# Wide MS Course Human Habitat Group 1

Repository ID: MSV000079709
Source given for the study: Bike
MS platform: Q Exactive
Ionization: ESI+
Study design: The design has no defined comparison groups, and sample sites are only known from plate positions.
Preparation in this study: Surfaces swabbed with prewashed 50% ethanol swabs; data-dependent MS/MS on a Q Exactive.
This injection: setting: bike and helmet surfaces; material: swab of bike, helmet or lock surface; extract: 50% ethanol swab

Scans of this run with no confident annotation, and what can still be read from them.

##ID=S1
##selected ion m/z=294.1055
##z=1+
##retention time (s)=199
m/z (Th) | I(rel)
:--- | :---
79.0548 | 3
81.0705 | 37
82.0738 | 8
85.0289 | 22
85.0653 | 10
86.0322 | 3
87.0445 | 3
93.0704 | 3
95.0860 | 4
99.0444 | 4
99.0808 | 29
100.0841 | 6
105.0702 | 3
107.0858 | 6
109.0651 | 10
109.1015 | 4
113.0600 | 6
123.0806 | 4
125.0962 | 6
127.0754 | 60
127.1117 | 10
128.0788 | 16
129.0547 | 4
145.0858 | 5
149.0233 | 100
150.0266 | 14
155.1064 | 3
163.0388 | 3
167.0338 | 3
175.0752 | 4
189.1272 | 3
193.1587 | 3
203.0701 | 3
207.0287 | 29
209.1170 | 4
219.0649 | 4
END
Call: C15H17O6+; most likely C15H16O6 as [M+H]+. No structure assigned. The selected precursor is its M+1 isotope peak.

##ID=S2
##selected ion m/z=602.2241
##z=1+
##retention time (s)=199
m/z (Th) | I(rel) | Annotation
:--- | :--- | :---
81.0705 | 22 | C6H9+
85.0289 | 18 | C4H5O2+
85.0653 | 3 | 
99.0808 | 21 | C6H11O+
109.0651 | 7 | C7H9O+
125.0599 | 3 | 
125.0965 | 2 | 
127.0755 | 100 | C7H11O2+
127.1119 | 12 | C8H15O+
128.0789 | 8 | 
143.1067 | 3 | 
145.0859 | 7 | C7H13O3+
149.0232 | 20 | 
165.0521 | 3 | 
167.0338 | 5 | C8H7O4+
275.0910 | 28 | C15H15O5+
276.0949 | 5 | 
293.1017 | 82 | C15H17O6+
294.1050 | 14 | 
295.1074 | 2 | 
310.1274 | 5 | C15H20NO6+
313.0680 | 11 | 
315.0835 | 3 | 
447.3458 | 2 | 
END
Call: Best ion formula, uncertain: C30H36NO12+.

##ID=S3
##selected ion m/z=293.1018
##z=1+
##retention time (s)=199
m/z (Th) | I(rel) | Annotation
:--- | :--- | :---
79.0548 | 4 | 
81.0705 | 53 | C6H9+
82.0737 | 5 | 
85.0289 | 33 | C4H5O2+
85.0653 | 13 | C5H9O+
99.0445 | 2 | 
99.0808 | 43 | C6H11O+
100.0841 | 3 | 
105.0702 | 3 | 
107.0858 | 6 | C8H11+
109.0651 | 14 | C7H9O+
109.1014 | 4 | 
123.0806 | 4 | 
125.0962 | 10 | 
126.0996 | 6 | 
127.0754 | 100 | C7H11O2+
127.1118 | 13 | 
128.0787 | 9 | 
145.0858 | 5 | C7H13O3+
149.0233 | 76 | 
150.0266 | 6 | 
155.1065 | 2 | 
163.0389 | 6 | C9H7O3+
175.0752 | 3 | 
175.1479 | 2 | 
189.1272 | 2 | 
193.1586 | 3 | 
203.0699 | 3 | 
207.0287 | 10 | C10H7O5+ (C5H10O lost)
293.1010 | 3 | C15H17O6+ (precursor)
END
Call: C15H17O6+; most likely C15H16O6 as [M+H]+. No structure assigned.

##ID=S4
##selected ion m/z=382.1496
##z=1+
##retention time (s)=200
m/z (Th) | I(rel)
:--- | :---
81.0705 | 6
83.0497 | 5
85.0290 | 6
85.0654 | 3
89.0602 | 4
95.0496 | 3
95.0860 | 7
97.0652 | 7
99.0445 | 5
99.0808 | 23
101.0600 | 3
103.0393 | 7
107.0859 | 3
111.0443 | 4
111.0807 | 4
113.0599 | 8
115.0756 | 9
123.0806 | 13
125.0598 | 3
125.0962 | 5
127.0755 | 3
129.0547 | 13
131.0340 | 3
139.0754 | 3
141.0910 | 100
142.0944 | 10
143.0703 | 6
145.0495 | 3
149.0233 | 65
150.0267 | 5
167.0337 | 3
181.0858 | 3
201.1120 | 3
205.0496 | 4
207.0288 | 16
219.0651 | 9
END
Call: Tentative formulas, best first: C18H24NO8+ (score 0.83, explains 92%). If right, neutral C18H20O8, [M+NH4]+. Under C18H24NO8+: fragment formulas: 219.0651 C12H11O4+, 207.0288 C10H7O5+, 143.0703 C7H11O3+, 141.0910 C8H13O2+, 129.0547 C6H9O3+, 115.0756 C6H11O2+, 113.0599 C6H9O2+, 103.0393 C4H7O3+, 99.0808 C6H11O+, 99.0445 C5H7O2+, 97.0652 C6H9O+, 95.0860 C7H11+, 85.0290 C4H5O2+, 83.0497 C5H7O+, 81.0705 C6H9+.

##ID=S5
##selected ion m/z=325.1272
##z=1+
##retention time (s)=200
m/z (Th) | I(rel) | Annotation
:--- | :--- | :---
79.0548 | 10 | C6H7+
81.0705 | 97 | C6H9+
82.0737 | 8 | 
83.0497 | 8 | C5H7O+
93.0703 | 3 | 
95.0497 | 2 | 
95.0860 | 7 | C7H11+
97.0652 | 2 | 
97.1016 | 6 | C7H13+
99.0445 | 4 | 
99.0809 | 54 | C6H11O+
100.0841 | 4 | 
101.0601 | 3 | 
105.0703 | 2 | 
107.0859 | 12 | C8H11+
109.0651 | 3 | 
113.0963 | 2 | 
115.0756 | 3 | 
117.0912 | 4 | C6H13O2+
123.0806 | 9 | 
125.0962 | 19 | 
127.1119 | 2 | 
141.0909 | 10 | C8H13O2+
143.0615 | 2 | 
143.1067 | 20 | C8H15O2+
149.0233 | 100 | 
150.0266 | 8 | 
161.0726 | 12 | 
163.0389 | 2 | 
165.0182 | 3 | 
167.0338 | 7 | C8H7O4+
205.0495 | 2 | 
207.0288 | 3 | 
END
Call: C16H21O7+; most likely C16H20O7 as [M+H]+. No structure assigned.
Possible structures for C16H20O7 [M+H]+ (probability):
2-(5-carboxy-2-ethyl-4-hydroxypentoxy)carbonylbenzoic acid, CCC(COC(=O)c1ccccc1C(=O)O)CC(O)CC(=O)O: 0.37
2-[2-(carboxymethyl)-5-hydroxyhexoxy]carbonylbenzoic acid, CC(O)CCC(COC(=O)c1ccccc1C(=O)O)CC(=O)O: 0.07
not listed: 0.56

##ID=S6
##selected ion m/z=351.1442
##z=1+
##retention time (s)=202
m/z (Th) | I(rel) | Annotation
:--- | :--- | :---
81.0705 | 4 | 
85.0653 | 6 | C5H9O+
93.0703 | 2 | 
95.0496 | 2 | 
95.0860 | 4 | 
99.0445 | 4 | 
101.0601 | 4 | C5H9O2+
107.0858 | 4 | 
109.0651 | 3 | 
113.0600 | 19 | C6H9O2+
115.0755 | 2 | 
123.0806 | 3 | 
125.0962 | 6 | 
127.0755 | 2 | 
131.0703 | 5 | C6H11O3+
141.0910 | 2 | 
149.0233 | 100 | 
149.0961 | 2 | 
150.0266 | 11 | 
153.0908 | 3 | 
163.0389 | 3 | 
167.0338 | 4 | C8H7O4+
167.1066 | 3 | 
169.0859 | 6 | C9H13O3+
207.0289 | 2 | 
221.0807 | 17 | C12H13O4+
222.0841 | 3 | 
333.2040 | 3 | 
351.1424 | 3 | C18H23O7+ (precursor)
END
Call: Best ion formula, uncertain: C18H23O7+.

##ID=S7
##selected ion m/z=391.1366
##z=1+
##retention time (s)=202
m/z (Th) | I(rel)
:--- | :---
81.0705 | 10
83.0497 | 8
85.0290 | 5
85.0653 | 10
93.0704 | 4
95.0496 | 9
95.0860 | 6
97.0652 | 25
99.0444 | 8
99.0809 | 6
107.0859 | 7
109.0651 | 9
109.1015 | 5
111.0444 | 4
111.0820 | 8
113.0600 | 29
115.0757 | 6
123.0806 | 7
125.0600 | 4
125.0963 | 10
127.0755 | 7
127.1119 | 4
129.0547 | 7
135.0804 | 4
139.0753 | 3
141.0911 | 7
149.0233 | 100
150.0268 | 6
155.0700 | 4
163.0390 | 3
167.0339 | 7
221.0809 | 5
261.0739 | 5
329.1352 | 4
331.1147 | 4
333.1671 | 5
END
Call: Small ions: 141.0911 C8H13O2+, 129.0547 C6H9O3+, 127.0755 C7H11O2+, 115.0757 C6H11O2+, 113.0600 C6H9O2+, 109.1015 C8H13+, 109.0651 C7H9O+, 107.0859 C8H11+, 99.0809 C6H11O+, 99.0444 C5H7O2+, 97.0652 C6H9O+, 95.0860 C7H11+, 95.0496 C6H7O+, 85.0653 C5H9O+, 83.0497 C5H7O+, 81.0705 C6H9+. Tentative formulas, best first: C18H24NaO8+ (score 0.13, explains 92%).

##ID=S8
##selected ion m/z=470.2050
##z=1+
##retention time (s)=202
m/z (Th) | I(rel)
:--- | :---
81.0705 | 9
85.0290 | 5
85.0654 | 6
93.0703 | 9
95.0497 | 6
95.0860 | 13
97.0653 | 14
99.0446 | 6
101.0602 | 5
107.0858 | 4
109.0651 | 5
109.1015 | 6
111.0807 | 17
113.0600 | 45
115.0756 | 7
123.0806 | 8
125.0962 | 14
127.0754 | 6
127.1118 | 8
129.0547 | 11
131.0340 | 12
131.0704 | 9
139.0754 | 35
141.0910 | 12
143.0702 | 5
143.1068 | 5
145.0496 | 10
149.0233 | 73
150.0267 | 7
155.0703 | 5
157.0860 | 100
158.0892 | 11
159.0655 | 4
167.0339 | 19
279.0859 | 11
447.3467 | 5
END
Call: Small ions: 157.0860 C8H13O3+, 143.0702 C7H11O3+, 141.0910 C8H13O2+, 131.0704 C6H11O3+, 129.0547 C6H9O3+, 127.1118 C8H15O+, 127.0754 C7H11O2+, 115.0756 C6H11O2+, 113.0600 C6H9O2+, 111.0807 C7H11O+, 109.1015 C8H13+, 99.0446 C5H7O2+, 97.0653 C6H9O+, 95.0860 C7H11+, 95.0497 C6H7O+, 93.0703 C7H9+, 85.0654 C5H9O+, 81.0705 C6H9+. Tentative formulas, best first: C19H36NO10S+ (score 0.32, explains 92%); C26H29N3NaO4+ (score 0.10, explains 100%).
